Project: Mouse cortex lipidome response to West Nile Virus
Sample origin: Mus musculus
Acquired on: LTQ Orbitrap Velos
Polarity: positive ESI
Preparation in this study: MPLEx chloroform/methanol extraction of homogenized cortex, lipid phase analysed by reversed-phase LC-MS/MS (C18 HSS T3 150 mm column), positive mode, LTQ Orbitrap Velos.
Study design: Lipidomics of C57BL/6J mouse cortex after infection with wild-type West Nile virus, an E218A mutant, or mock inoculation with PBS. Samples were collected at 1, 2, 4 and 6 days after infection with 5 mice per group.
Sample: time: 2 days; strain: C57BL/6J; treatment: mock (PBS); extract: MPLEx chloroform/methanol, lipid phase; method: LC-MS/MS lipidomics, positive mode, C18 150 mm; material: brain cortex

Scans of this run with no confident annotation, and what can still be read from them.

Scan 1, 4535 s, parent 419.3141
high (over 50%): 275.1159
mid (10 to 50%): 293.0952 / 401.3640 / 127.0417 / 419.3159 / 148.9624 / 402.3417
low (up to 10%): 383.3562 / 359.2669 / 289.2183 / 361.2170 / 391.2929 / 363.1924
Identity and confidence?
The ion is C26H43O4+. This scan alone may not settle the call. Some main peaks are unassigned, so the spectrum may be mixed.

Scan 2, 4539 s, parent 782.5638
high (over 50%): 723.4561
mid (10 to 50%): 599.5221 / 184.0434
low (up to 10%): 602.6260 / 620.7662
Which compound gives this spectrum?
Ion formula probably C42H82NNaO8P+. This scan alone may not settle the call. Some main peaks are unassigned, so the spectrum may be mixed.

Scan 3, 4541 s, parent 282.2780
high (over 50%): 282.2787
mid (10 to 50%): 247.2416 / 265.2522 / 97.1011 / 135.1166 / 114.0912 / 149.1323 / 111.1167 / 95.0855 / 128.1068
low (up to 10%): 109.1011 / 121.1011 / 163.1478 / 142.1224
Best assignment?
A weak lead: FA 18:1 amide, C18H35NO, [M+H]+. Estimated probability 0.53.
Annotated peaks: m/z 95.0855 C7H11+ loss of C11H25NO | m/z 97.1011 C7H13+ loss of C11H23NO | m/z 109.1011 C8H13+ loss of C10H23NO | m/z 111.1167 C8H15+ loss of C10H21NO | m/z 114.0912 C6H12NO+ loss of C12H24 | m/z 121.1011 C9H13+ loss of C9H23NO | m/z 128.1068 C7H14NO+ loss of C11H22 | m/z 135.1166 C10H15+ loss of C8H21NO | m/z 142.1224 C8H16NO+ loss of C10H20 | m/z 149.1323 C11H17+ loss of C7H19NO | m/z 247.2416 C18H31+ loss of H2O + NH3 | m/z 265.2522 C18H33O+ loss of NH3 | m/z 282.2787 C18H36NO+ (precursor)

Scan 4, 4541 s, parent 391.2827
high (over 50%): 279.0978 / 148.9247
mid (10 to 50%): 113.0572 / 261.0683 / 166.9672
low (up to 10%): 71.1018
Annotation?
Ion formula probably C24H39O4+. This scan alone may not settle the call. Some main peaks are unassigned, so the spectrum may be mixed.

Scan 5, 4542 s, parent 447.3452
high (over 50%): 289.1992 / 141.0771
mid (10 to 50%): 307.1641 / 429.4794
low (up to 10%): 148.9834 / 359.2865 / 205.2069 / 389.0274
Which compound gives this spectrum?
Ion formula probably C28H47O4+. This scan alone may not settle the call. Some main peaks are unassigned, so the spectrum may be mixed.

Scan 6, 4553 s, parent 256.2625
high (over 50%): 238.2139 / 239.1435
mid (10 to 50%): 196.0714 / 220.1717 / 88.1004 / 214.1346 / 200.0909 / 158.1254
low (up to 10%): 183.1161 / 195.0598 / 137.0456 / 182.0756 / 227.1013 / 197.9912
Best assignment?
Ion formula probably C16H34NO+.

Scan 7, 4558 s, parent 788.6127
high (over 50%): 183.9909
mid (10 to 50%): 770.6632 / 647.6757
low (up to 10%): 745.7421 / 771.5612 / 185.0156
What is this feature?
Ion formula probably C44H87NO8P+. Estimated probability 0.56.
Annotated peaks: m/z 183.9909 C7H5O4P+•

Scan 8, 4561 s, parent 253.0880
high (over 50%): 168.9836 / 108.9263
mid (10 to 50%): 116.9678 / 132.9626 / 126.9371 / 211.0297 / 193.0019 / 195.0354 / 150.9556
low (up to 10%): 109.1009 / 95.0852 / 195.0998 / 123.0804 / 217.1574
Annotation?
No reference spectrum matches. No confident formula. By mass alone: 123.0804 C8H11O+, 109.1009 C8H13+, 95.0852 C7H11+.

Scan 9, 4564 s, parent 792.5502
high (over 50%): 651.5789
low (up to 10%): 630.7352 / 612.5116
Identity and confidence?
The ion is C45H79NO8P+. This scan alone may not settle the call.

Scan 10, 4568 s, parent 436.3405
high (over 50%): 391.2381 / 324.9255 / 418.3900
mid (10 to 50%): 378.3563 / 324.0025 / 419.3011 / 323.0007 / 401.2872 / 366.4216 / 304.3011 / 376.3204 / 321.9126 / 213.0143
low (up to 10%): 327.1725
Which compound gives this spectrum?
Ion formula probably C26H46NO4+. Some main peaks are unassigned, so the spectrum may be mixed.

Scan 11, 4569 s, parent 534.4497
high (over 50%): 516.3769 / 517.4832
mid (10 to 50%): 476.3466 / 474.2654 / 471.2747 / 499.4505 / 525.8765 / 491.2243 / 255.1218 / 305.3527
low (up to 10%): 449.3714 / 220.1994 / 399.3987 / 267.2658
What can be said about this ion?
Ion formula probably C33H60NO4+. Some main peaks are unassigned, so the spectrum may be mixed.

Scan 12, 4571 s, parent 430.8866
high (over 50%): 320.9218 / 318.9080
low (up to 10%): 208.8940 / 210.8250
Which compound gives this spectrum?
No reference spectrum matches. Formula candidates: C8H9BrNaO12S+ (58% of fragment height). If right, neutral C8H9BrO12S, [M+Na]+.

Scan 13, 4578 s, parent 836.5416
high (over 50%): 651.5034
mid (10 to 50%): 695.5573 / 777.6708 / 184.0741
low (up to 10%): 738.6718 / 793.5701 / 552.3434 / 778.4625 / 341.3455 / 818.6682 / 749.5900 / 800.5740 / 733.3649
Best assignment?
Ion formula probably C46H79NO10P+.

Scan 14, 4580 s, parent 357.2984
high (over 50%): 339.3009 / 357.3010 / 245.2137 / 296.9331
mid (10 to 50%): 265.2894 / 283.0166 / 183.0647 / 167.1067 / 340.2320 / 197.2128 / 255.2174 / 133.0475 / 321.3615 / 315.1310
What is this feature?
Ion formula probably C21H41O4+. Some main peaks are unassigned, so the spectrum may be mixed.

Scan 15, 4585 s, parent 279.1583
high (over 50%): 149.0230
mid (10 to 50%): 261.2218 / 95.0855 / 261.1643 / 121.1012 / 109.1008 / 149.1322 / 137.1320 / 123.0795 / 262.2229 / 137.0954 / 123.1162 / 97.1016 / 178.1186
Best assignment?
Ion C16H23O4+, likely [M+H]+ of C16H22O4; structure open. Likely class: Benzene and substituted derivatives. Estimated probability 0.82.
Annotated peaks: m/z 95.0855 C7H11+ loss of C9H12O4 | m/z 97.1016 C7H13+ loss of C9H10O4 | m/z 109.1008 C8H13+ loss of C8H10O4 | m/z 121.1012 C9H13+ loss of C7H10O4 | m/z 123.0795 C8H11O+ loss of C8H12O3 | m/z 123.1162 C9H15+ loss of C7H8O4 | m/z 137.0954 C9H13O+ loss of C7H10O3 | m/z 137.1320 C10H17+ loss of C6H6O4 | m/z 149.0230 C8H5O3+ loss of C8H18O | m/z 149.1322 C11H17+ loss of C5H6O4
Candidates for C16H22O4 [M+H]+, with the chance of each: Dibutyl phthalate, CCCCOC(=O)c1ccccc1C(=O)OCCCC (0.09) | Diisobutyl phthalate, CC(C)COC(=O)c1ccccc1C(=O)OCC(C)C (0.03) | none of these (0.88)

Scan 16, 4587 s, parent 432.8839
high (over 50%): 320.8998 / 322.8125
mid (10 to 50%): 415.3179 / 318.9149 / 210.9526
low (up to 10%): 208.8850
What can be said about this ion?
Reads as inorganic or metal-containing ion. This scan alone may not settle the call. Estimated probability 0.78.

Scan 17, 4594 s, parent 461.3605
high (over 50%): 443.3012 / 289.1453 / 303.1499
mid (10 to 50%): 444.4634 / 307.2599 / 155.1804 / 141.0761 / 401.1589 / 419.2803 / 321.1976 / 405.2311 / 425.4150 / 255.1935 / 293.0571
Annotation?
The ion is C29H49O4+. This scan alone may not settle the call. Some main peaks are unassigned, so the spectrum may be mixed.

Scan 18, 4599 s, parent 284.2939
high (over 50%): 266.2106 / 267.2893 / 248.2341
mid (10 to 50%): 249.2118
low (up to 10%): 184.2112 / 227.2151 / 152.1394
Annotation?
Ion formula probably C18H38NO+. Some main peaks are unassigned, so the spectrum may be mixed.

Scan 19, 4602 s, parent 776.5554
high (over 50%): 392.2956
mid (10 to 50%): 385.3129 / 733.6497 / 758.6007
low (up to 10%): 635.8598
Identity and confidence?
Ion C45H79NO7P+, likely [M+H]+ of C45H78NO7P; structure open. Likely class: Glycerophospholipids. Estimated probability 0.77.
Annotated peaks: m/z 392.2956 C27H38NO+

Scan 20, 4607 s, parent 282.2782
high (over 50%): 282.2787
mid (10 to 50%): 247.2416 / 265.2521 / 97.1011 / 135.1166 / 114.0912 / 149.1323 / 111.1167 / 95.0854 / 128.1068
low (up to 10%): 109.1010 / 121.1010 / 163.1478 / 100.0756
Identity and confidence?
A weak lead: FA 18:1 amide, C18H35NO, [M+H]+. Estimated probability 0.50.
Annotated peaks: m/z 95.0854 C7H11+ loss of C11H25NO | m/z 97.1011 C7H13+ loss of C11H23NO | m/z 100.0756 C5H10NO+ loss of C13H26 | m/z 109.1010 C8H13+ loss of C10H23NO | m/z 111.1167 C8H15+ loss of C10H21NO | m/z 114.0912 C6H12NO+ loss of C12H24 | m/z 121.1010 C9H13+ loss of C9H23NO | m/z 128.1068 C7H14NO+ loss of C11H22 | m/z 135.1166 C10H15+ loss of C8H21NO | m/z 149.1323 C11H17+ loss of C7H19NO | m/z 247.2416 C18H31+ loss of H2O + NH3 | m/z 265.2521 C18H33O+ loss of NH3 | m/z 282.2787 C18H36NO+ (precursor)

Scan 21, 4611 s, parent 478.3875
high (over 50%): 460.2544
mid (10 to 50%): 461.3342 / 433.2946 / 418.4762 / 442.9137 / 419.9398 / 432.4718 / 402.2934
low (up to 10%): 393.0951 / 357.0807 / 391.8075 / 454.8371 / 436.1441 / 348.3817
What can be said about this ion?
Ion formula probably C29H52NO4+. This scan alone may not settle the call.

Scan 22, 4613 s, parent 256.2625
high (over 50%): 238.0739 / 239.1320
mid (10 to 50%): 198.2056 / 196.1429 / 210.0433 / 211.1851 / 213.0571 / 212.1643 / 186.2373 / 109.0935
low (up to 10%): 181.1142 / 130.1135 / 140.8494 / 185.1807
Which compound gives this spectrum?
Ion formula probably C16H34NO+. Some main peaks are unassigned, so the spectrum may be mixed.

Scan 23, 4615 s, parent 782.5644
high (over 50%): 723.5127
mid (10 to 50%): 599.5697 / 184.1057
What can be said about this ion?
Ion formula probably C42H82NNaO8P+. This scan alone may not settle the call.

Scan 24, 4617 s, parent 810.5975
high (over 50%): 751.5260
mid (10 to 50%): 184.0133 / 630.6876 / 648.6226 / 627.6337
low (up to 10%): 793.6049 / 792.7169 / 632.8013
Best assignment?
A weak lead: PC 38:4, C46H85NO8P, [M]+. Estimated probability 0.56.
Annotated peaks: m/z 751.5260 C43H76O8P+ loss of C3H9N

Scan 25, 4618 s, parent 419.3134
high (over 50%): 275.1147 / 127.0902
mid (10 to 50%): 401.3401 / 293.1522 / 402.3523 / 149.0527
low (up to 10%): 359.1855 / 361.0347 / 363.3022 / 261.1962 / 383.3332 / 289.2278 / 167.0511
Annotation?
Ion formula probably C26H43O4+. This scan alone may not settle the call. Some main peaks are unassigned, so the spectrum may be mixed.

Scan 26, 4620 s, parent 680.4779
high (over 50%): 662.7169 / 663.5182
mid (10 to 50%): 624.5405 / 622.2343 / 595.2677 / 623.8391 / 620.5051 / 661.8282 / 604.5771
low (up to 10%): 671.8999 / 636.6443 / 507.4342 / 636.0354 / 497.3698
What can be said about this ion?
Ion formula probably C42H67NO4P+. Another ion of the same compound would help confirm this. Some main peaks are unassigned, so the spectrum may be mixed.

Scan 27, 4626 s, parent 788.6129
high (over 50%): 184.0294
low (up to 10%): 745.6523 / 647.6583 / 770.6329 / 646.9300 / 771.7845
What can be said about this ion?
Ion formula probably C44H87NO8P+.

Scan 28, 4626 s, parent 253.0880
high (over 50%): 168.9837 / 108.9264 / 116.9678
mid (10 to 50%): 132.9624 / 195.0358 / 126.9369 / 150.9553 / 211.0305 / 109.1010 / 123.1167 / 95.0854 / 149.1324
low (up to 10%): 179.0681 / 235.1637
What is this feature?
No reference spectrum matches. No confident formula. By mass alone: 149.1324 C11H17+, 123.1167 C9H15+, 109.1010 C8H13+, 95.0854 C7H11+.

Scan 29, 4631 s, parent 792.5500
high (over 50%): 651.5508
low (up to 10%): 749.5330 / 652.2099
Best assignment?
Ion formula probably C45H79NO8P+. Estimated probability 0.55.
